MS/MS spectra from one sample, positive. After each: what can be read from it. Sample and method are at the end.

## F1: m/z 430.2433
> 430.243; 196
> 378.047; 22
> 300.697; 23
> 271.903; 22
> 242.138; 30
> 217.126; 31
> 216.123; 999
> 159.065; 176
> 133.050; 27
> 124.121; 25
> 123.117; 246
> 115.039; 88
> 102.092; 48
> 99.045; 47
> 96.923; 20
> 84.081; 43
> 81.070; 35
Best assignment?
Likely COC(=O)CCC(=O)OCCN1C(C)(C)CC(OC(=O)CCC(=O)OC)CC1(C)C (C21H35NO8, [M+H]+). RT 185 s.
Possible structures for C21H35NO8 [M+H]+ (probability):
- COC(=O)CCC(=O)OCCN1C(C)(C)CC(OC(=O)CCC(=O)OC)CC1(C)C (0.78)
- other (0.22)
Fragment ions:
- 84.081: C5H10N+ tetrahydropyridinium (piperidine type)
- 99.045: C5H7O2+
- 102.092: C5H12NO+
- 115.039: C5H7O3+ (piece *C(=O)CCC(=O)OC)
- 123.117: C9H15+
- 159.065: C7H11O4+ (piece *CCOC(=O)CCC(=O)OC)
- 216.123: C10H18NO4+
- 430.243: C21H36NO8+ precursor

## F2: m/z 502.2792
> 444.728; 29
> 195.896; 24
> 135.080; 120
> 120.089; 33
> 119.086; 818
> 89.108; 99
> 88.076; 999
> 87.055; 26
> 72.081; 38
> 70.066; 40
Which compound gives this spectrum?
No confident formula. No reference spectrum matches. RT 335 s.

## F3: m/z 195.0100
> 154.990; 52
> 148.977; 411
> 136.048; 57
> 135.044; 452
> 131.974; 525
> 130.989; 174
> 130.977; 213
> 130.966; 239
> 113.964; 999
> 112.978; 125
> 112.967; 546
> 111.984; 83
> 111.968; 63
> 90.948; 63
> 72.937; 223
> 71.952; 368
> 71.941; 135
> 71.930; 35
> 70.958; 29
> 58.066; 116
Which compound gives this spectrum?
Likely inorganic or metal-containing ion. RT 355 s.

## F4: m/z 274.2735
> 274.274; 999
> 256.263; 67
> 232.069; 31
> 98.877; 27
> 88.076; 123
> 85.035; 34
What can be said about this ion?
Likely formula C16H35NO2 ([M+H]+, ion C16H36NO2+). RT 515 s.
Possible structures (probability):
- Lauryldiethanolamine, CCCCCCCCCCCCN(CCO)CCO as [M+H]+ (0.48)
- Palmitic acid, CCCCCCCCCCCCCCCC(=O)O as [M+NH4]+ (0.09)
- other (0.43)
Fragment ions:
- 88.076: C4H10NO+
- 256.263: C16H34NO+ (H2O lost)
- 274.274: C16H36NO2+ precursor

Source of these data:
Acquired on: Q Exactive
Run details: run type: blank
Dataset: ONR Primary - Rat - fecal
Tags: ONR, Stool, metabolomics, sleep, GNPS
